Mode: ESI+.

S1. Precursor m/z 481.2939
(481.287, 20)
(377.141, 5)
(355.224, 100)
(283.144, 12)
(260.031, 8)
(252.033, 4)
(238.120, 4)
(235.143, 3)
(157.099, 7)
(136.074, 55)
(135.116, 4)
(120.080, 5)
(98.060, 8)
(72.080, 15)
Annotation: Likely formula C28H42O5 ([M+Na]+, ion C28H42NaO5+). A better scan would help confirm this. Confidence 0.76. It comes off at 548 s.
Peaks: 135.116: C10H15+ | 481.287: precursor
Candidates for C28H42O5 [M+Na]+, with the chance of each: Chaxine B, CC(C)C(C)C=CC(C)C1CCC2C(=CC(=O)OC3(C)CCC(O)CC3=O)C(=O)CCC21C: 29% | CC(C)C(C)C=CC(C)C1CCC2C(=CC(=O)OC3CCC(C)(O)C(=O)C3)C(=O)CCC21C: 4% | something else: 67%

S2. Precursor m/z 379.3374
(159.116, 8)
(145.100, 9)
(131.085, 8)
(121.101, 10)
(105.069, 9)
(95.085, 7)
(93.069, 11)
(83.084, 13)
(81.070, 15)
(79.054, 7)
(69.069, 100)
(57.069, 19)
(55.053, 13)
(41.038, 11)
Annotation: The ion is C28H43+. A better scan would help confirm this. Confidence 0.98. It comes off at 522 s.
Peaks: 41.038: C3H5+ | 55.053: C4H7+ | 57.069: C4H9+ | 69.069: C5H9+ | 79.054: C6H7+ | 81.070: C6H9+ | 83.084: C6H11+ | 93.069: C7H9+ | 95.085: C7H11+ | 105.069: C8H9+ | 121.101: C9H13+ | 131.085: C10H11+ | 145.100: C11H13+ | 159.116: C12H15+
Candidates, with the chance of each: Ergosterol, CC(C)C(C)C=CC(C)C1CCC2C3=CC=C4CC(O)CCC4(C)C3CCC21C as [M+H-H2O]+: 23% | CC(C)C(C)C=CC(C)C1CCC2C3C(O)C=C4CC(O)CCC4(C)C3CCC12C as [M+H-2H2O]+: 7% | CC1=C(C=CC2=CCCC3(C)C2CCC3C(C)C=CC(C)C(C)C)CC(O)CC1 as [M+H-H2O]+: 4% | ergosta-7,22-diene-3beta,6beta-diol, CC(C)C(C)C=CC(C)C1CCC2C3=CC(O)C4CC(O)CCC4(C)C3CCC21C as [M+H-2H2O]+: 3% | something else: 63%

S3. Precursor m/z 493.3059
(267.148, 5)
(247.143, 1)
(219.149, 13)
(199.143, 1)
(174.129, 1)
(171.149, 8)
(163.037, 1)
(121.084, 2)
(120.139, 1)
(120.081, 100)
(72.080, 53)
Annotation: Small ions: 171.149 C9H19N2O+, 120.081 C8H10N+, 72.080 C4H10N+. Possible markers: 120.081 (phenylalanine immonium). Formula: undetermined. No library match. It comes off at 544 s.

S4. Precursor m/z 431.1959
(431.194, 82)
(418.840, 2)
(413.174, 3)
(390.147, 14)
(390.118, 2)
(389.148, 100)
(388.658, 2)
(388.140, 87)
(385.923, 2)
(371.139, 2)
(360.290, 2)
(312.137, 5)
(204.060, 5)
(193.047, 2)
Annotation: Likely formula C24H28N2O4 ([M+Na]+, ion C24H28N2NaO4+). This ion alone may not settle the call. Confidence 0.81. It comes off at 525 s.
Peaks: 388.140: C21H21N2NaO4+• | 389.148: C21H22N2NaO4+ (loss of C3H6) | 431.194: precursor

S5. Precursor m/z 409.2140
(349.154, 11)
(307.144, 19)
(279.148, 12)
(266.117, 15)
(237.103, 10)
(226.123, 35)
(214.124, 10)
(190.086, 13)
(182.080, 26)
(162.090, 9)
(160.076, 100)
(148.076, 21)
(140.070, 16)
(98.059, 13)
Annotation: Likely formula C24H28N2O4 ([M+H]+, ion C24H29N2O4+). Confidence 0.87. It comes off at 521 s.
Peaks: 98.059: C5H8NO+ | 140.070: C7H10NO2+ | 148.076: C9H10NO+ | 160.076: C10H10NO+ | 162.090: C10H12NO+ | 182.080: C9H12NO3+ | 190.086: C11H12NO2+ | 226.123: C15H16NO+ | 237.103: C15H13N2O+ | 266.117: C17H16NO2+ | 279.148: C18H19N2O+ | 307.144: C19H19N2O2+ | 349.154: C21H21N2O3+ (loss of C3H8O)

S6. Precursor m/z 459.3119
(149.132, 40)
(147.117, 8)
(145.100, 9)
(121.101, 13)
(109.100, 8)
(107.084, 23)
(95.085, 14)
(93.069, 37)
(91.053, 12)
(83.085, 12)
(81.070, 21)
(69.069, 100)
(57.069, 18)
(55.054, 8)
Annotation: Best ion formula, uncertain: C28H43O5+. Confidence 0.69. It comes off at 541 s.
Peaks: 55.054: C4H7+ | 57.069: C4H9+ | 69.069: C5H9+ | 81.070: C6H9+ | 83.085: C6H11+ | 91.053: C7H7+ | 93.069: C7H9+ | 95.085: C7H11+ | 107.084: C8H11+ | 121.101: C9H13+ | 145.100: C11H13+ | 147.117: C11H15+ | 149.132: C11H17+

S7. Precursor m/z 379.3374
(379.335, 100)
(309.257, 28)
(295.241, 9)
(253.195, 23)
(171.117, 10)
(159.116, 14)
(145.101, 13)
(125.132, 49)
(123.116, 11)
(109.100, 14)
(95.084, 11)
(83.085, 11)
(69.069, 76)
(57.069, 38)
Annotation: [M+H-H2O]+ of C28H44O; best candidate, uncertain: Ergosterol, CC(C)C(C)C=CC(C)C1CCC2C3=CC=C4CC(O)CCC4(C)C3CCC21C. Confidence 0.69. It comes off at 524 s.
Peaks: 57.069: C4H9+ | 69.069: C5H9+ | 83.085: C6H11+ | 109.100: C8H13+ | 123.116: C9H15+ | 125.132: C9H17+ | 145.101: C11H13+ | 159.116: C12H15+ | 171.117: C13H15+ | 253.195: C19H25+ | 295.241: C22H31+ (loss of C6H12) | 309.257: C23H33+ (loss of C5H10) | 379.335: precursor
Candidates for C28H44O [M+H-H2O]+, with the chance of each: Ergosterol, CC(C)C(C)C=CC(C)C1CCC2C3=CC=C4CC(O)CCC4(C)C3CCC21C: 69% | something else: 31%

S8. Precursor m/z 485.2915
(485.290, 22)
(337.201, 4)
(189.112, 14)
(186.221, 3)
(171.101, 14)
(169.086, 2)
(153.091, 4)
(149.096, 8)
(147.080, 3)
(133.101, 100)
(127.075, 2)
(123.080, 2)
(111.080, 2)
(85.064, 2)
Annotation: Likely CCCc1ccc(C2OC(C(O)CO)C3OC(c4ccc(CCC)cc4)OC(CCC)C3O2)cc1 (C29H40O6, [M+H]+). Confidence 0.72. It comes off at 529 s.
Peaks: 133.101: C10H13+ | 149.096: C10H13O+ | 153.091: C9H13O2+ | 171.101: C9H15O3+ | 189.112: C9H17O4+ | 337.201: C19H29O5+ | 485.290: precursor
Candidates for C29H40O6 [M+H]+, with the chance of each: CCCc1ccc(C2OC(C(O)CO)C3OC(c4ccc(CCC)cc4)OC(CCC)C3O2)cc1: 72% | something else: 28%

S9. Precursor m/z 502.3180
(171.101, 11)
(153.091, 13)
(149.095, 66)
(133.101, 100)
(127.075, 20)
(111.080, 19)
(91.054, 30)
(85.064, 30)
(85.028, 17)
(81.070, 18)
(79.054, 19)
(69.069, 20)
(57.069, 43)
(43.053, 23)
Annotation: [M+NH4]+ of C29H40O6; best candidate, uncertain: CCCc1ccc(C2OC(C(O)CO)C3OC(c4ccc(CCC)cc4)OC(CCC)C3O2)cc1. Confidence 0.69. It comes off at 531 s.
Peaks: 43.053: C3H7+ | 57.069: C4H9+ | 69.069: C5H9+ | 79.054: C6H7+ | 81.070: C6H9+ | 85.028: C4H5O2+ | 85.064: C5H9O+ | 91.054: C7H7+ | 111.080: C7H11O+ | 127.075: C7H11O2+ | 133.101: C10H13+ | 149.095: C10H13O+ | 153.091: C9H13O2+ | 171.101: C9H15O3+
Candidates for C29H40O6 [M+NH4]+, with the chance of each: CCCc1ccc(C2OC(C(O)CO)C3OC(c4ccc(CCC)cc4)OC(CCC)C3O2)cc1: 69% | something else: 31%

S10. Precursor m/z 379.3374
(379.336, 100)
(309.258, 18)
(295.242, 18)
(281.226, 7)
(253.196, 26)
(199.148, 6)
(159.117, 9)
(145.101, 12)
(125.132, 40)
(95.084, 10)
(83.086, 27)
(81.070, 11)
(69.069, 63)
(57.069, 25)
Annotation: Likely Ergosterol, CC(C)C(C)C=CC(C)C1CCC2C3=CC=C4CC(O)CCC4(C)C3CCC21C (C28H44O, [M+H-H2O]+). Likely class: Steroids and steroid derivatives. Confidence 0.70. It comes off at 521 s.
Peaks: 57.069: C4H9+ | 69.069: C5H9+ | 81.070: C6H9+ | 83.086: C6H11+ | 95.084: C7H11+ | 125.132: C9H17+ | 145.101: C11H13+ | 159.117: C12H15+ | 199.148: C15H19+ | 253.196: C19H25+ | 281.226: C21H29+ (loss of C7H14) | 295.242: C22H31+ (loss of C6H12) | 309.258: C23H33+ (loss of C5H10) | 379.336: precursor
Candidates for C28H44O [M+H-H2O]+, with the chance of each: Ergosterol, CC(C)C(C)C=CC(C)C1CCC2C3=CC=C4CC(O)CCC4(C)C3CCC21C: 70% | something else: 30%

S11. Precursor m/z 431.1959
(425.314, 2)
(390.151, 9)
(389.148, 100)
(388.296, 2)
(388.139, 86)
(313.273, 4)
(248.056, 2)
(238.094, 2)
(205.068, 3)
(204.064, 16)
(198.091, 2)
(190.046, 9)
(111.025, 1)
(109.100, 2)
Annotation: Likely formula C24H28N2O4 ([M+Na]+, ion C24H28N2NaO4+). This ion alone may not settle the call. Confidence 0.82. It comes off at 523 s.
Peaks: 190.046: C8H9NNaO3+ | 388.139: C21H21N2NaO4+• | 389.148: C21H22N2NaO4+ (loss of C3H6)

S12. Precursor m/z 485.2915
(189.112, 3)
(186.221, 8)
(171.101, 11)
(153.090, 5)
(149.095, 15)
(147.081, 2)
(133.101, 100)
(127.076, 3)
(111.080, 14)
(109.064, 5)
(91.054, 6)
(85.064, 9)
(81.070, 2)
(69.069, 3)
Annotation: Likely CCCc1ccc(C2OC(C(O)CO)C3OC(c4ccc(CCC)cc4)OC(CCC)C3O2)cc1 (C29H40O6, [M+H]+). Confidence 0.73. It comes off at 535 s.
Peaks: 85.064: C5H9O+ | 91.054: C7H7+ benzyl/tropylium | 109.064: C7H9O+ | 111.080: C7H11O+ | 133.101: C10H13+ | 149.095: C10H13O+ | 153.090: C9H13O2+ | 171.101: C9H15O3+
Candidates for C29H40O6 [M+H]+, with the chance of each: CCCc1ccc(C2OC(C(O)CO)C3OC(c4ccc(CCC)cc4)OC(CCC)C3O2)cc1: 73% | something else: 27%

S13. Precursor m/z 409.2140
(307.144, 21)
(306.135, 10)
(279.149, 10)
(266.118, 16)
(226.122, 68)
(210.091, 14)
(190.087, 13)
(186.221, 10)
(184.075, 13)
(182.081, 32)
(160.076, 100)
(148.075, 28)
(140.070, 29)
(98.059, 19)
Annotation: Likely formula C24H28N2O4 ([M+H]+, ion C24H29N2O4+). Confidence 0.85. It comes off at 527 s.
Peaks: 98.059: C5H8NO+ | 140.070: C7H10NO2+ | 148.075: C9H10NO+ | 160.076: C10H10NO+ | 182.081: C9H12NO3+ | 184.075: C12H10NO+ | 190.087: C11H12NO2+ | 210.091: C14H12NO+ | 226.122: C15H16NO+ | 266.118: C17H16NO2+ | 279.149: C18H19N2O+ | 306.135: C19H18N2O2+• | 307.144: C19H19N2O2+

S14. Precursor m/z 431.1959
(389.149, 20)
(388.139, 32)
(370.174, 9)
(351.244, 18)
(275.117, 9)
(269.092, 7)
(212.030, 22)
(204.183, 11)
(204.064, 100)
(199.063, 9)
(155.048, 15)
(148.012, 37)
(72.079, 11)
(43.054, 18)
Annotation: Likely formula C24H28N2O4 ([M+Na]+, ion C24H28N2NaO4+). This ion alone may not settle the call. Confidence 0.82. It comes off at 523 s.
Peaks: 43.054: C3H7+ | 148.012: C6H5NaO3+• | 155.048: C11H7O+ | 212.030: C10H7NNaO3+ | 275.117: C18H15N2O+ | 388.139: C21H21N2NaO4+•

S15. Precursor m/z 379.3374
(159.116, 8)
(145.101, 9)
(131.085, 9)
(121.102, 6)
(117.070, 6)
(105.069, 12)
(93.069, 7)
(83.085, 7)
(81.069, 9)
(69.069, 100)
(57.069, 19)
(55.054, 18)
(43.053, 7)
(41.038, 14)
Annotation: The ion is C28H43+. Likely class: Steroids and steroid derivatives. A better scan would help confirm this. Confidence 0.98. It comes off at 521 s.
Peaks: 41.038: C3H5+ | 43.053: C3H7+ | 55.054: C4H7+ | 57.069: C4H9+ | 69.069: C5H9+ | 81.069: C6H9+ | 83.085: C6H11+ | 93.069: C7H9+ | 105.069: C8H9+ | 117.070: C9H9+ | 121.102: C9H13+ | 131.085: C10H11+ | 145.101: C11H13+ | 159.116: C12H15+
Candidates, with the chance of each: Ergosterol, CC(C)C(C)C=CC(C)C1CCC2C3=CC=C4CC(O)CCC4(C)C3CCC21C as [M+H-H2O]+: 23% | CC(C)C(C)C=CC(C)C1CCC2C3C(O)C=C4CC(O)CCC4(C)C3CCC12C as [M+H-2H2O]+: 7% | CC1=C(C=CC2=CCCC3(C)C2CCC3C(C)C=CC(C)C(C)C)CC(O)CC1 as [M+H-H2O]+: 4% | ergosta-7,22-diene-3beta,6beta-diol, CC(C)C(C)C=CC(C)C1CCC2C3=CC(O)C4CC(O)CCC4(C)C3CCC21C as [M+H-2H2O]+: 3% | something else: 63%

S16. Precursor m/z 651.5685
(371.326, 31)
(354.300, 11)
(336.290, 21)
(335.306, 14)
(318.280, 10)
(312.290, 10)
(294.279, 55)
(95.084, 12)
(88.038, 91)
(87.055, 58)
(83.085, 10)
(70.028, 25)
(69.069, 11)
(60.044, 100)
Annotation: Small ions: 88.038 C3H6NO2+, 87.055 C3H7N2O+, 83.085 C6H11+, 70.028 C3H4NO+, 69.069 C5H9+, 60.044 C2H6NO+. Formula candidates: C39H75N2O5+ (score 0.22, explains 100%). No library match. It comes off at 551 s.

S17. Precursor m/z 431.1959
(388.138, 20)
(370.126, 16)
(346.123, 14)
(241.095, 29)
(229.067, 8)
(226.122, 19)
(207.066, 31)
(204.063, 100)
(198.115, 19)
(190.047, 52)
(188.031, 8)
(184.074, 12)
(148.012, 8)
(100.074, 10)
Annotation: Likely formula C24H28N2O4 ([M+Na]+, ion C24H28N2NaO4+). This ion alone may not settle the call. Confidence 0.82. It comes off at 525 s.
Peaks: 100.074: C5H10NO+ | 184.074: C12H10NO+ | 188.031: C8H7NNaO3+ | 190.047: C8H9NNaO3+ | 198.115: C13H14N2+• | 204.063: C9H11NNaO3+ | 207.066: C11H11O4+ | 226.122: C15H16NO+ | 241.095: C12H14N2NaO2+ | 388.138: C21H21N2NaO4+•

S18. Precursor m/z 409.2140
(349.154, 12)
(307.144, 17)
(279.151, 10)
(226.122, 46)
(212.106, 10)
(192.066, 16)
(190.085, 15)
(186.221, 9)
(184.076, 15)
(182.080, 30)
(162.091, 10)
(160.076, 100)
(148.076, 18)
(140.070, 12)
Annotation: Likely formula C24H28N2O4 ([M+H]+, ion C24H29N2O4+). Confidence 0.86. It comes off at 525 s.
Peaks: 140.070: C7H10NO2+ | 148.076: C9H10NO+ | 160.076: C10H10NO+ | 162.091: C10H12NO+ | 182.080: C9H12NO3+ | 184.076: C12H10NO+ | 190.085: C11H12NO2+ | 192.066: C10H10NO3+ | 212.106: C14H14NO+ | 226.122: C15H16NO+ | 307.144: C19H19N2O2+ | 349.154: C21H21N2O3+ (loss of C3H8O)

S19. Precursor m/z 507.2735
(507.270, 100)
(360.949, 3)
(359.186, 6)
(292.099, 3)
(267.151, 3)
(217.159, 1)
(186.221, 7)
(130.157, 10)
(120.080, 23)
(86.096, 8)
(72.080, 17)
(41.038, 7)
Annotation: Small ions: 120.080 C8H10N+, 86.096 C5H12N+, 72.080 C4H10N+, 41.038 C3H5+. Possible markers: 120.080 (phenylalanine immonium), 86.096 (leucine or isoleucine immonium). Formula: undetermined. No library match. It comes off at 538 s.

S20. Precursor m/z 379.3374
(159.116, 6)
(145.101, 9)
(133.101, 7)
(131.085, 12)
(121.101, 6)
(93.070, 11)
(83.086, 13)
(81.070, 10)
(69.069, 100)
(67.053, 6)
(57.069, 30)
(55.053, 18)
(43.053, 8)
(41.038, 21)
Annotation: The ion is C28H43+. Likely class: Steroids and steroid derivatives. A better scan would help confirm this. Confidence 0.98. It comes off at 527 s.
Peaks: 41.038: C3H5+ | 43.053: C3H7+ | 55.053: C4H7+ | 57.069: C4H9+ | 67.053: C5H7+ | 69.069: C5H9+ | 81.070: C6H9+ | 83.086: C6H11+ | 93.070: C7H9+ | 121.101: C9H13+ | 131.085: C10H11+ | 133.101: C10H13+ | 145.101: C11H13+ | 159.116: C12H15+
Candidates, with the chance of each: Ergosterol, CC(C)C(C)C=CC(C)C1CCC2C3=CC=C4CC(O)CCC4(C)C3CCC21C as [M+H-H2O]+: 23% | CC(C)C(C)C=CC(C)C1CCC2C3C(O)C=C4CC(O)CCC4(C)C3CCC12C as [M+H-2H2O]+: 7% | CC1=C(C=CC2=CCCC3(C)C2CCC3C(C)C=CC(C)C(C)C)CC(O)CC1 as [M+H-H2O]+: 4% | ergosta-7,22-diene-3beta,6beta-diol, CC(C)C(C)C=CC(C)C1CCC2C3=CC(O)C4CC(O)CCC4(C)C3CCC21C as [M+H-2H2O]+: 3% | something else: 63%

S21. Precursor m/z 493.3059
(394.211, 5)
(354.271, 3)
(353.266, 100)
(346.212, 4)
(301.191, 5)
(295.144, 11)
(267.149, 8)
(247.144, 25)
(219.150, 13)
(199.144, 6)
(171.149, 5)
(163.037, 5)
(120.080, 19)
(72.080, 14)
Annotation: Small ions: 120.080 C8H10N+, 72.080 C4H10N+. Possible markers: 120.080 (phenylalanine immonium). Formula: undetermined. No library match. It comes off at 543 s.

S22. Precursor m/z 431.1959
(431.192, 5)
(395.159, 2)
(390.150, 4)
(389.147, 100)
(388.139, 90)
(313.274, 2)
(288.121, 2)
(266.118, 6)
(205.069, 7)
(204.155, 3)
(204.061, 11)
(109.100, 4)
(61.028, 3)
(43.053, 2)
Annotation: Likely formula C24H28N2O4 ([M+Na]+, ion C24H28N2NaO4+). This ion alone may not settle the call. Confidence 0.81. It comes off at 525 s.
Peaks: 204.061: C9H11NNaO3+ | 266.118: C17H16NO2+ | 388.139: C21H21N2NaO4+• | 389.147: C21H22N2NaO4+ (loss of C3H6) | 431.192: precursor

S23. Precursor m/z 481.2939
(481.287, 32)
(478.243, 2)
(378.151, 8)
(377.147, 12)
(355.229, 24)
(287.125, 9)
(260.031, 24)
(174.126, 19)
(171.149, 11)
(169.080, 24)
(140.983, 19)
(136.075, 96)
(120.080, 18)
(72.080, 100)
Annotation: Small ions: 120.080 C8H10N+, 72.080 C4H10N+. Possible markers: 120.080 (phenylalanine immonium). Formula: undetermined. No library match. It comes off at 552 s.

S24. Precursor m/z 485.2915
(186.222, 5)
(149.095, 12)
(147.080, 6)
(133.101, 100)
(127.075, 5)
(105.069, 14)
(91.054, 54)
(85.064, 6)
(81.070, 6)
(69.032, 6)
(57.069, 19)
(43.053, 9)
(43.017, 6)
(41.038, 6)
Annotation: Likely CCCc1ccc(C2OC(C(O)CO)C3OC(c4ccc(CCC)cc4)OC(CCC)C3O2)cc1 (C29H40O6, [M+H]+). Likely class: Benzene and substituted derivatives. Confidence 0.83. It comes off at 531 s.
Peaks: 41.038: C3H5+ | 43.017: C2H3O+ | 43.053: C3H7+ | 57.069: C4H9+ | 69.032: C4H5O+ | 81.070: C6H9+ | 85.064: C5H9O+ | 91.054: C7H7+ benzyl/tropylium | 105.069: C8H9+ | 127.075: C7H11O2+ | 133.101: C10H13+ | 147.080: C10H11O+ | 149.095: C10H13O+
Candidates for C29H40O6 [M+H]+, with the chance of each: CCCc1ccc(C2OC(C(O)CO)C3OC(c4ccc(CCC)cc4)OC(CCC)C3O2)cc1: 83% | something else: 17%

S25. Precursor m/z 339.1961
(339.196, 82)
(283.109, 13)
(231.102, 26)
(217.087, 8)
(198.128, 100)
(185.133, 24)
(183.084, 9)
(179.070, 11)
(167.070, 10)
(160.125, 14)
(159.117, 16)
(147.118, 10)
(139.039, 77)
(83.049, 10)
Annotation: The ion is C22H27O3+. A better scan would help confirm this. Confidence 0.92. It comes off at 540 s.
Peaks: 83.049: C5H7O+ | 139.039: C7H7O3+ | 159.117: C12H15+ | 160.125: C12H16+• | 167.070: C9H11O3+ | 179.070: C10H11O3+ | 185.133: C14H17+ | 231.102: C14H15O3+ | 339.196: precursor

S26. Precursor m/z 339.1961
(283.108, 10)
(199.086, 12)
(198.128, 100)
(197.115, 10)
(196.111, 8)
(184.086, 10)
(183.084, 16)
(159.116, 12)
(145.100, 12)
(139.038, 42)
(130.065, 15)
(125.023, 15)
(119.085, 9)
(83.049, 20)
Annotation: Best ion formula, uncertain: C22H27O3+. A better scan would help confirm this. Some main peaks are unassigned, so the spectrum may be mixed. It comes off at 544 s.

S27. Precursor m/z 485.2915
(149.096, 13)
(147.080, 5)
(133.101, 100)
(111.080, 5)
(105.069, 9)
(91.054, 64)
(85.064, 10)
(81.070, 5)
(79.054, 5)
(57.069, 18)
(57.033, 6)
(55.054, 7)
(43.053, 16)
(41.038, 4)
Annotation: [M+H]+ of C29H40O6; probably CCCc1ccc(C2OC(C(O)CO)C3OC(c4ccc(CCC)cc4)OC(CCC)C3O2)cc1 or a near isomer. Confidence 0.86. It comes off at 529 s.
Peaks: 41.038: C3H5+ | 43.053: C3H7+ | 55.054: C4H7+ | 57.033: C3H5O+ | 57.069: C4H9+ | 79.054: C6H7+ | 81.070: C6H9+ | 85.064: C5H9O+ | 91.054: C7H7+ | 105.069: C8H9+ | 111.080: C7H11O+ | 133.101: C10H13+ | 147.080: C10H11O+ | 149.096: C10H13O+
Candidates for C29H40O6 [M+H]+, with the chance of each: CCCc1ccc(C2OC(C(O)CO)C3OC(c4ccc(CCC)cc4)OC(CCC)C3O2)cc1: 48% | CCCCC1OC(c2ccc(CCC)cc2)OC2C(C(O)CO)OC(c3ccc(CC)cc3)OC12 (in silico): 3% | something else: 49%

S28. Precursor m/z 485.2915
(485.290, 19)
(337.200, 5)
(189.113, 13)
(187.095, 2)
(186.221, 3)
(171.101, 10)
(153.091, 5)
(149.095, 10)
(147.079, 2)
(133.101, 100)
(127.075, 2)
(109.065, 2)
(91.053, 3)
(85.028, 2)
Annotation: Likely CCCc1ccc(C2OC(C(O)CO)C3OC(c4ccc(CCC)cc4)OC(CCC)C3O2)cc1 (C29H40O6, [M+H]+). Likely class: Benzene and substituted derivatives. Confidence 0.72. It comes off at 534 s.
Peaks: 133.101: C10H13+ | 149.095: C10H13O+ | 153.091: C9H13O2+ | 171.101: C9H15O3+ | 189.113: C9H17O4+ | 337.200: C19H29O5+ | 485.290: precursor
Candidates for C29H40O6 [M+H]+, with the chance of each: CCCc1ccc(C2OC(C(O)CO)C3OC(c4ccc(CCC)cc4)OC(CCC)C3O2)cc1: 72% | something else: 28%

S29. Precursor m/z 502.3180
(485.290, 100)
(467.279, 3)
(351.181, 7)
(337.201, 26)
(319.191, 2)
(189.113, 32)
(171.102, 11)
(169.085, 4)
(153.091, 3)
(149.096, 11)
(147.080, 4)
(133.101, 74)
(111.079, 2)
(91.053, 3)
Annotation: [M+NH4]+ of C29H40O6; best candidate, uncertain: CCCc1ccc(C2OC(C(O)CO)C3OC(c4ccc(CCC)cc4)OC(CCC)C3O2)cc1. Confidence 0.61. It comes off at 531 s.
Peaks: 133.101: C10H13+ | 149.096: C10H13O+ | 171.102: C9H15O3+ | 189.113: C9H17O4+ | 337.201: C19H29O5+ | 351.181: C19H27O6+ | 485.290: C29H41O6+ (loss of NH3)
Candidates for C29H40O6 [M+NH4]+, with the chance of each: CCCc1ccc(C2OC(C(O)CO)C3OC(c4ccc(CCC)cc4)OC(CCC)C3O2)cc1: 61% | something else: 39%

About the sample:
Organisms in the study include: Aspergillus parvulus, Aspergillus christenseniae, Talaromyces islandicus, Penicillium cf. griseofulvum
MS platform: 6545 Q-TOF LC/MS
Study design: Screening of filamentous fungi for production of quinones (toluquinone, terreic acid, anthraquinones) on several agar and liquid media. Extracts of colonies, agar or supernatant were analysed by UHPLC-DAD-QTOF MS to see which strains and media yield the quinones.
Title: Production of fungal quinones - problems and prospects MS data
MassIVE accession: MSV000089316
